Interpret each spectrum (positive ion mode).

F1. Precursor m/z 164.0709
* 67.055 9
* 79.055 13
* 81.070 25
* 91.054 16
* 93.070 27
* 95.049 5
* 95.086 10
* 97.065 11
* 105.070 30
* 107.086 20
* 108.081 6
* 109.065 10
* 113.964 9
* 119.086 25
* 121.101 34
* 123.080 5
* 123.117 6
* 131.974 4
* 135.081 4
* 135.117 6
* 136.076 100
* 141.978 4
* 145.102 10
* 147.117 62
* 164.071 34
Mass differences fit CO to 136.076. Fragment formulas: 136.076 C8H10NO+, 105.070 C8H9+. Ion formula probably C9H10NO2+. Observed at 3.3 min.

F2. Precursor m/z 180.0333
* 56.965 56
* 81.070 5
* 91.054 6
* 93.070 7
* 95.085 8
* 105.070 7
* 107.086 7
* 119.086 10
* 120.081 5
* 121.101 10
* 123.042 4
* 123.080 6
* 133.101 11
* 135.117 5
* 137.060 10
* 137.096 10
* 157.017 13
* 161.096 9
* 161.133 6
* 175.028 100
Likely calcium adduct ion: CaC7H10NO2+. Observed at 3.2 min.

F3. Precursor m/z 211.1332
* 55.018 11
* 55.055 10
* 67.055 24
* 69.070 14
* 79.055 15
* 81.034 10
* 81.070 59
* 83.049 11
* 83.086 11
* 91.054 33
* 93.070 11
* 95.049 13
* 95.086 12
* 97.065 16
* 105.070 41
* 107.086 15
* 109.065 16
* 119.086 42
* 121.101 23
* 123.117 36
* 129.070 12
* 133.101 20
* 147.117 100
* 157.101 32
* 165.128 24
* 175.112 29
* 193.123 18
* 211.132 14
Mass differences fit 2 H2O to 175.112, CH2O2 to 165.128, 3 H2O to 157.101, CH2O2 + H2O to 147.117. A weak lead: FA 12:2;O2, C12H20O4, [M+H-H2O]+. Observed at 3.3 min.

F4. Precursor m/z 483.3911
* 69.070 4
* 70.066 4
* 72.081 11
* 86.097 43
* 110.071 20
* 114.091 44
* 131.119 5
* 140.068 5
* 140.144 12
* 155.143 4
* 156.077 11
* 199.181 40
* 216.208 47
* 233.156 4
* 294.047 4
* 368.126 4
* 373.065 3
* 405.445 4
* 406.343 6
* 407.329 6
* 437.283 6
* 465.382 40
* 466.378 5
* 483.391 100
Mass differences fit H2O to 465.382. Assigned ions: 216.208 C11H26N3O+, 114.091 C6H12NO+, 86.097 C5H12N+. C26H51N4O4+; most likely C26H50N4O4 as [M+H]+. No structure assigned. Observed at 3.3 min.

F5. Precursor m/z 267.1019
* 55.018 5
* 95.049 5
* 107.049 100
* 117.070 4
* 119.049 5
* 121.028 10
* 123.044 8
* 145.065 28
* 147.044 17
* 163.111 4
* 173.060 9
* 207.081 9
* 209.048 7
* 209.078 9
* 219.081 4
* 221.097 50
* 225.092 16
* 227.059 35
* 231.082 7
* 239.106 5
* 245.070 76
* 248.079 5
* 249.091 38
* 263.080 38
Mass differences fit H2O to 249.091, C2H2O to 225.092, CH2O2 to 221.097. Fragments with one fitting formula: 123.044 C7H7O2+, 107.049 C7H7O+, 95.049 C6H7O+. No confident formula. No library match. Observed at 3.2 min.

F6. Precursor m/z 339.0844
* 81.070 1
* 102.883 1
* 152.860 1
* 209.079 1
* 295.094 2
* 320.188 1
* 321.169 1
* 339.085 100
Mass differences fit CO2 to 295.094. Fragment formulas: 295.094 C16H16NaO4+, 81.070 C6H9+. Ion formula probably C17H16NaO6+. Observed at 3.2 min.

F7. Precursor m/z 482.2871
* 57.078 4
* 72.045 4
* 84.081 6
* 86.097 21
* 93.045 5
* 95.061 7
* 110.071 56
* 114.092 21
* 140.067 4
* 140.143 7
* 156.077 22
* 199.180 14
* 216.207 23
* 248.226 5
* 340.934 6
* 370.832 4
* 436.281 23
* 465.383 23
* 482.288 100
C24H40N3O7+; most likely C24H39N3O7 as [M+H]+. No structure assigned. This scan alone may not settle the call. Observed at 3.3 min.

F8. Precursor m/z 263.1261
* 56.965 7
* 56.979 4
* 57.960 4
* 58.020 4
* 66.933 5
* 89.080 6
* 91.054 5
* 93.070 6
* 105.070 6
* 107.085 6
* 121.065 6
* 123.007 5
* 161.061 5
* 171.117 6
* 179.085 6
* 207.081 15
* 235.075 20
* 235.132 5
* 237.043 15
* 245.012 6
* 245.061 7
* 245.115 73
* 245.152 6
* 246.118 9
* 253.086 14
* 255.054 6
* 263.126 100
Mass differences fit H2O to 245.115. Fragments with one fitting formula: 171.117 C13H15+, 121.065 C8H9O+, 107.085 C8H11+, 105.070 C8H9+, 93.070 C7H9+. No confident formula. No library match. Observed at 3.3 min.

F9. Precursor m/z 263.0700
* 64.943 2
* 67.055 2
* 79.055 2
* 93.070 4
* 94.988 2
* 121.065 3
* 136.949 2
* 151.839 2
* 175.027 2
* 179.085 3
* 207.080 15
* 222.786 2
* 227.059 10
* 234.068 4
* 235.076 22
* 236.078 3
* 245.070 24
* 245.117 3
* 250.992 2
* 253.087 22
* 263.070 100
Mass differences fit CO to 235.076. Ion formula probably C17H11O3+. This scan alone may not settle the call. Observed at 3.2 min.

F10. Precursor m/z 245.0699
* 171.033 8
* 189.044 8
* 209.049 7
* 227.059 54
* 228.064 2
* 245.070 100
Likely metal adduct ion. Observed at 3.2 min.

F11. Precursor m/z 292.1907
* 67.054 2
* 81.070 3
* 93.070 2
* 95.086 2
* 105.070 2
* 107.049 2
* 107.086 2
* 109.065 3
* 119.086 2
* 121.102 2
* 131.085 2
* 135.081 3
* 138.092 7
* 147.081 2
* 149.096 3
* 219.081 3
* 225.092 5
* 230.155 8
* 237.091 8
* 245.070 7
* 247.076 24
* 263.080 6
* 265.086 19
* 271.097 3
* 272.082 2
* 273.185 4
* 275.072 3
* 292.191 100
Fragments with one fitting formula: 149.096 C10H13O+, 138.092 C8H12NO+, 135.081 C9H11O+, 109.065 C7H9O+, 81.070 C6H9+. No confident formula. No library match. Observed at 3.2 min.

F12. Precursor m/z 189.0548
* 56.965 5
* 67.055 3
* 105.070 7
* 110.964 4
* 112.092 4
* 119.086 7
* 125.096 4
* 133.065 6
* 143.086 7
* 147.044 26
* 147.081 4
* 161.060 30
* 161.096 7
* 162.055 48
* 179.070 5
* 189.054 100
Mass differences fit CO to 161.060, C2H2O to 147.044. Fragment formulas: 161.060 C10H9O2+, 147.044 C9H7O2+. Ion formula C11H9O3+; adduct and structure open. Observed at 3.3 min.

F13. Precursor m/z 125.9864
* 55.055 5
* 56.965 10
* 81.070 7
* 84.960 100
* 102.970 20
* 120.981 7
Likely calcium adduct ion: CaC3H4NO2+. Observed at 3.3 min.

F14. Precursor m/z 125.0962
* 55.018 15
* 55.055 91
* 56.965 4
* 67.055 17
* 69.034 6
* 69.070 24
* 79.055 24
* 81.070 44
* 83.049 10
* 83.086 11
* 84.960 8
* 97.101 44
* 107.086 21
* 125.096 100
Mass differences fit H2O to 107.086, CO to 97.101, C2H2O to 83.086, C2H6O to 79.055. Peaks explained: 97.101 C7H13+, 81.070 C6H9+, 79.055 C6H7+, 55.055 C4H7+. C8H13O+; most likely C8H12O as [M+H]+. No structure assigned. Observed at 3.2 min.

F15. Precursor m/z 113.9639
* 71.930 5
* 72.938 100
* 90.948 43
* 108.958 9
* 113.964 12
Likely iron adduct ion: FeC2H4NO+. Observed at 3.2 min.

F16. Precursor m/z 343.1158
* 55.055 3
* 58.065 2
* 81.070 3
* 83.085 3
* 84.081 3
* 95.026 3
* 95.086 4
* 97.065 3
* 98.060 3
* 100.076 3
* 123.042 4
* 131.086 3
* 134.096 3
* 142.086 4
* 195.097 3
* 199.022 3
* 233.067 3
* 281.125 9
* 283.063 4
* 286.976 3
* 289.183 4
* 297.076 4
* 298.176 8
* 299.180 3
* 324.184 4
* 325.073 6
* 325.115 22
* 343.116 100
Fragments with one fitting formula: 142.086 C7H12NO2+, 97.065 C6H9O+, 95.086 C7H11+, 83.085 C6H11+, 81.070 C6H9+. No confident formula. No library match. Observed at 3.3 min.

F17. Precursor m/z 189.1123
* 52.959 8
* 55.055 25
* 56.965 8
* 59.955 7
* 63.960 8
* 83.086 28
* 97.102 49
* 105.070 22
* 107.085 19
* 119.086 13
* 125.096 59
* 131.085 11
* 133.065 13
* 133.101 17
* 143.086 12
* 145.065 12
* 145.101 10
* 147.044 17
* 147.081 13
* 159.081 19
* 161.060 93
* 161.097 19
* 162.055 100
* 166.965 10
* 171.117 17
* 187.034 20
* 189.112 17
Mass differences fit CH2O2 + H2O to 125.096. Main product ions: 125.096 C8H13O+, 107.085 C8H11+, 105.070 C8H9+, 97.102 C7H13+, 83.086 C6H11+, 55.055 C4H7+. C9H17O4+; most likely C9H16O4 as [M+H]+. No structure assigned. Observed at 3.2 min.

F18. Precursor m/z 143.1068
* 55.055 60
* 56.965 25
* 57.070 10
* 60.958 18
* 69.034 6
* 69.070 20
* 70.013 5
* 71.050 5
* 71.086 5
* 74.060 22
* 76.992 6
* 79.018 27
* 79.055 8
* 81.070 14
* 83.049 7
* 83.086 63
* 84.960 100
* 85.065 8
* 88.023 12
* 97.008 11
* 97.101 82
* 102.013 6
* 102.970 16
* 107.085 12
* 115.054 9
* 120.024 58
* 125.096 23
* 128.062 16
Mass differences fit H2O to 125.096, 2 H2O to 107.085, CH2O2 to 97.101, C2H4O2 to 83.086. Fragment formulas: 125.096 C8H13O+, 97.101 C7H13+, 83.086 C6H11+, 55.055 C4H7+. C8H15O2+; most likely C8H14O2 as [M+H]+. No structure assigned. Observed at 3.2 min.

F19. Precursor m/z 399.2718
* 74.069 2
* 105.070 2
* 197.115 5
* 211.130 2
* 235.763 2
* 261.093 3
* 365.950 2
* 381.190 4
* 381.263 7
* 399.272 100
Assigned ions: 211.130 C10H20NaO3+, 197.115 C9H18NaO3+, 105.070 C8H9+. Ion formula probably C20H40NaO6+. Observed at 3.2 min.

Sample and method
Organism: Ceratotherium simum simum (southern white rhinoceros)
Instrument: Q Exactive
Study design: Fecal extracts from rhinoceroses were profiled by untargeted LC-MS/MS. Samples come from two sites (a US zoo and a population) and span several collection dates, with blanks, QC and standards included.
Latitude and longitude as deposited: 32.88 N, 117.23 W
Sex: female
Extract: methanol-water (1:1)
Setting: zoo
Method: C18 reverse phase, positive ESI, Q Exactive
Health: healthy
Material: feces
Title: SD Zoo - Rhino fecal samples 2019
